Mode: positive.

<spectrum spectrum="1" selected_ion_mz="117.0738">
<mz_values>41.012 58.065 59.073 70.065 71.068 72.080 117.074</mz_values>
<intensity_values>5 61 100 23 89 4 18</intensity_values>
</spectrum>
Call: [M+H]+ of C5H9NO2, probably Proline, O=C(O)C1CCCN1. Class: Carboxylic acids and derivatives. What was isolated is the M+1 isotope of that ion. Estimated probability 0.84. tR 5.9 min. CE 50.

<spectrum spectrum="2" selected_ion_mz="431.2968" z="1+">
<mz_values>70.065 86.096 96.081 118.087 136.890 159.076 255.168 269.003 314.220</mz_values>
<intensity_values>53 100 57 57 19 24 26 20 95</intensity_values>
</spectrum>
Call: Fragments with one fitting formula: 118.087 C5H12NO2+, 96.081 C6H10N+, 86.096 C5H12N+, 70.065 C4H8N+. No confident formula. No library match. tR 5.9 min. CE 50.

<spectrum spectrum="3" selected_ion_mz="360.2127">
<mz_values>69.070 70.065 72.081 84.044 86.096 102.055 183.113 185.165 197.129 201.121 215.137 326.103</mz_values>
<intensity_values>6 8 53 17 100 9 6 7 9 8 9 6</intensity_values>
<ann>"C5H9+" "C4H8N+" "C4H10N+" "C4H6NO+" "C5H12N+" "C4H8NO2+" "C9H15N2O2+ (C7H15NO4 lost)" "C10H21N2O+ (C6H9NO5 lost)" "" "" "" ""</ann>
</spectrum>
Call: [M+H]+ of C16H29N3O6; a weak lead is Glu-Val-Leu, CC(C)CC(NC(=O)C(NC(=O)C(N)CCC(=O)O)C(C)C)C(=O)O or something close to it. Estimated probability 0.52. tR 5.9 min. CE 50.
Ranked candidates for C16H29N3O6 [M+H]+: Glu-Val-Ile, CCC(C)C(NC(=O)C(NC(=O)C(N)CCC(=O)O)C(C)C)C(=O)O, p=30% | Glu-Val-Leu, CC(C)CC(NC(=O)C(NC(=O)C(N)CCC(=O)O)C(C)C)C(=O)O, p=10% | other, p=60%

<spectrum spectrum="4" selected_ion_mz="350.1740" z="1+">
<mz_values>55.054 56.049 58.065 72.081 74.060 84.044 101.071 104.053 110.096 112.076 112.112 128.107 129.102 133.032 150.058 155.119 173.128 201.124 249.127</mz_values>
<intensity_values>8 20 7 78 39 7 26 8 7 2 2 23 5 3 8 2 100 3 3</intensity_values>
<ann>"C4H7+" "C3H6N+" "C3H8N+" "C4H10N+" "C3H8NO+" "C4H6NO+" "C4H9N2O+" "C4H10NS+" "C7H12N+" "" "" "C7H14NO+" "C6H13N2O+" "" "C5H12NO2S+" "" "C8H17N2O2+ (C6H11NO3S lost)" "" ""</ann>
</spectrum>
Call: [M+H]+ of C14H27N3O5S; a weak lead is Thr-Val-Met, CSCCC(NC(=O)C(NC(=O)C(N)C(C)O)C(C)C)C(=O)O or something close to it. Estimated probability 0.68. tR 5.9 min. CE 50.
Ranked candidates for C14H27N3O5S [M+H]+: Thr-Val-Met, CSCCC(NC(=O)C(NC(=O)C(N)C(C)O)C(C)C)C(=O)O, p=68% | Val-Thr-Met, CSCCC(NC(=O)C(NC(=O)C(N)C(C)C)C(C)O)C(=O)O, p=5% | other, p=27%

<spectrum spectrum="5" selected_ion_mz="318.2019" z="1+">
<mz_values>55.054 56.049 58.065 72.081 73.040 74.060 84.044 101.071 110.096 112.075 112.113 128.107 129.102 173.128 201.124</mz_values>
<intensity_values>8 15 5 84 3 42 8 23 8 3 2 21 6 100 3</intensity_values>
<ann>"C4H7+" "C3H6N+" "C3H8N+" "C4H10N+" "" "C3H8NO+" "C4H6NO+" "C4H9N2O+" "C7H12N+" "" "" "C7H14NO+ (C7H14N2O4 lost)" "C6H13N2O+ (C8H15NO4 lost)" "C8H17N2O2+ (C6H11NO3 lost)" ""</ann>
</spectrum>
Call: [M+H]+ of C14H27N3O5; a weak lead is Thr-Val-Val, CC(C)C(NC(=O)C(NC(=O)C(N)C(C)O)C(C)C)C(=O)O or something close to it. Estimated probability 0.59. tR 5.9 min. CE 50.
Ranked candidates for C14H27N3O5 [M+H]+: Thr-Val-Val, CC(C)C(NC(=O)C(NC(=O)C(N)C(C)O)C(C)C)C(=O)O, p=59% | other, p=41%

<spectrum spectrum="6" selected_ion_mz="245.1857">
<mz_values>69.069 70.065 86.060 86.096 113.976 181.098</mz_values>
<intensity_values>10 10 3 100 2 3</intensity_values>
<ann>"C5H9+ (C7H16N2O3 lost)" "C4H8N+ (C8H17NO3 lost)" "" "C5H12N+ (C7H13NO3 lost)" "" ""</ann>
</spectrum>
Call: [M+H]+ of C12H24N2O3; a weak lead is H-Leu-Ile-OH, CCC(C)C(NC(=O)C(N)CC(C)C)C(=O)O or something close to it. Estimated probability 0.58. tR 5.9 min. CE 50.

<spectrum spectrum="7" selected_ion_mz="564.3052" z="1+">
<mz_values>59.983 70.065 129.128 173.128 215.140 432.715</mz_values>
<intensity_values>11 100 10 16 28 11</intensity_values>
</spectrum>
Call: Ranked ion formulas (unconfirmed): C28H48NNaO7P+ (score 0.62, explains 53%). Top candidate: [M+Na]+ of C28H48NO7P. Assuming C28H48NNaO7P+: main product ions: 215.140 C13H20NaO+, 129.128 C8H17O+, 70.065 C4H8N+. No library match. tR 5.9 min. CE 50.

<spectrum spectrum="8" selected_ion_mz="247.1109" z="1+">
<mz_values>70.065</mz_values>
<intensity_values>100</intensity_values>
<ann>"C4H8N+ (C6H11NO3S lost)"</ann>
</spectrum>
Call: [M+H]+ of C10H18N2O3S; probably Methionylproline, CSCCC(N)C(=O)N1CCCC1C(=O)O or a near isomer. Estimated probability 0.72. tR 5.9 min. CE 50.
Ranked candidates for C10H18N2O3S [M+H]+: Methionylproline, CSCCC(N)C(=O)N1CCCC1C(=O)O, p=72% | Prolyl-Methionine, CSCCC(NC(=O)C1CCCN1)C(=O)O, p=4% | other, p=24%

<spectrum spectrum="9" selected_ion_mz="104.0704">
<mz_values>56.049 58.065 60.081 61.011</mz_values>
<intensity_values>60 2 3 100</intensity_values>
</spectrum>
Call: Composition C4H10NO2+; not identified further. This scan alone may not settle the call. Much of the strong signal is not assigned to this ion. The spectrum may be mixed. tR 5.9 min. CE 50.

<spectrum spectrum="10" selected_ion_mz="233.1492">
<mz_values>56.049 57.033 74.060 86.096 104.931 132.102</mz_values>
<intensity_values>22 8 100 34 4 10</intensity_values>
<ann>"C3H6N+ (C7H15NO4 lost)" "C3H5O+ (C7H16N2O3 lost)" "C3H8NO+ (C7H13NO3 lost)" "C5H12N+ (C5H9NO4 lost)" "" "C6H14NO2+ (C4H7NO2 lost)"</ann>
</spectrum>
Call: C10H21N2O4+; most likely C10H20N2O4 as [M+H]+. No structure assigned. Estimated probability 0.98. tR 5.8 min. CE 50.
Ranked candidates for C10H20N2O4 [M+H]+: Threonylleucine, CC(C)CC(NC(=O)C(N)C(C)O)C(=O)O, p=30% | Thr-Ile, CCC(C)C(NC(=O)C(N)C(C)O)C(=O)O, p=10% | other, p=60%

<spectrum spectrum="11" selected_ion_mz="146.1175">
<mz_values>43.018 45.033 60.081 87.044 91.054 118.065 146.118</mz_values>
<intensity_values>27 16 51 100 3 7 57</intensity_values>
<ann>"C2H3O+ (C5H13NO lost)" "C2H5O+ (C5H11NO lost)" "C3H10N+ (C4H6O2 lost)" "C4H7O2+ (C3H9N lost)" "" "" "C7H16NO2+ (precursor)"</ann>
</spectrum>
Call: [M]+ of C7H16NO2; best candidate, uncertain: Deoxycarnitine, C[N+](C)(C)CCCC(=O)O. Estimated probability 0.63. tR 5.9 min. CE 50.
Ranked candidates for C7H16NO2 [M]+: Deoxycarnitine, C[N+](C)(C)CCCC(=O)O, p=63% | Acetylcholine, CC(=O)OCC[N+](C)(C)C, p=10% | other, p=27%

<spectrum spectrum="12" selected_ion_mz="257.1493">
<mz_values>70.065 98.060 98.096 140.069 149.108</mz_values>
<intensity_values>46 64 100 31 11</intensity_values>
<ann>"C4H8N+ (C8H13NO4 lost)" "C5H8NO+ (C7H13NO3 lost)" "C6H12N+ (C6H9NO4 lost)" "" "C9H13N2+ (C3H8O4 lost)"</ann>
</spectrum>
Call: Best ion formula, uncertain: C12H21N2O4+. Estimated probability 0.70. tR 5.9 min. CE 50.

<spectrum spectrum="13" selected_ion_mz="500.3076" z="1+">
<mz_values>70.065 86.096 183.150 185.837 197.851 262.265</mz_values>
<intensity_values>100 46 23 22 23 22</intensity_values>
<ann>"C4H8N+" "C5H12N+" "" "" "" ""</ann>
</spectrum>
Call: Best ion formula, uncertain: C23H42N5O7+. Estimated probability 0.58. tR 5.9 min. CE 50.

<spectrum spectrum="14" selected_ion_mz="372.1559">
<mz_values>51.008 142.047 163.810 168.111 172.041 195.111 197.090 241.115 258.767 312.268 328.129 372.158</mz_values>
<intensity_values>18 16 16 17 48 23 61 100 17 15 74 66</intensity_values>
<ann>"H3O3+" "C4H9NNaO3+" "" "C6H15N3NaO+" "C5H11NNaO2S+" "C8H16N2NaO2+ (C6H11NO3S lost)" "C7H14N2NaO3+ (C7H13NO2S lost)" "C9H18N2NaO4+ (C5H9NOS lost)" "" "" "" "C14H27N3NaO5S+ (precursor)"</ann>
</spectrum>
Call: [M+Na]+ of C14H27N3O5S; a weak lead is Thr-Val-Met, CSCCC(NC(=O)C(NC(=O)C(N)C(C)O)C(C)C)C(=O)O or something close to it. Estimated probability 0.56. tR 5.9 min. CE 50.
Ranked candidates for C14H27N3O5S [M+Na]+: Thr-Val-Met, CSCCC(NC(=O)C(NC(=O)C(N)C(C)O)C(C)C)C(=O)O, p=56% | other, p=44%

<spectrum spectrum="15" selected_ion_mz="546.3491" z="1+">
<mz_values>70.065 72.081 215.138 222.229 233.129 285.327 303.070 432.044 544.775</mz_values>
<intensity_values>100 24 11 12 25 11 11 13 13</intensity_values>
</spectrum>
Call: Fragments with one fitting formula: 72.081 C4H10N+, 70.065 C4H8N+. No confident formula. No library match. tR 5.9 min. CE 50.

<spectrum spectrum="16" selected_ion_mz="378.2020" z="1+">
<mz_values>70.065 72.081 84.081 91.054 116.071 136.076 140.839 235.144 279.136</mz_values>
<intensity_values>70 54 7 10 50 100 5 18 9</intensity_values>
<ann>"C4H8N+" "C4H10N+" "C5H10N+" "C7H7+" "C5H10NO2+" "C8H10NO+" "" "C13H19N2O2+ (C6H9NO3 lost)" ""</ann>
</spectrum>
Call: [M+H]+ of C19H27N3O5; a weak lead is Tyr-Val-Pro, CC(C)C(NC(=O)C(N)Cc1ccc(O)cc1)C(=O)N1CCCC1C(=O)O or something close to it. Estimated probability 0.52. tR 5.9 min. CE 50.
Ranked candidates for C19H27N3O5 [M+H]+: Val-Tyr-Pro, CC(C)C(N)C(=O)NC(Cc1ccc(O)cc1)C(=O)N1CCCC1C(=O)O, p=27% | Tyr-Val-Pro, CC(C)C(NC(=O)C(N)Cc1ccc(O)cc1)C(=O)N1CCCC1C(=O)O, p=20% | other, p=53%

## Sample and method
Organism or sample type: Escherichia coli
Mass spectrometer: Thermo Orbitrap Exploris 240
Strain: clinical isolate
Time: 4 h
Dose: 4x MIC
Material: culture supernatant
Data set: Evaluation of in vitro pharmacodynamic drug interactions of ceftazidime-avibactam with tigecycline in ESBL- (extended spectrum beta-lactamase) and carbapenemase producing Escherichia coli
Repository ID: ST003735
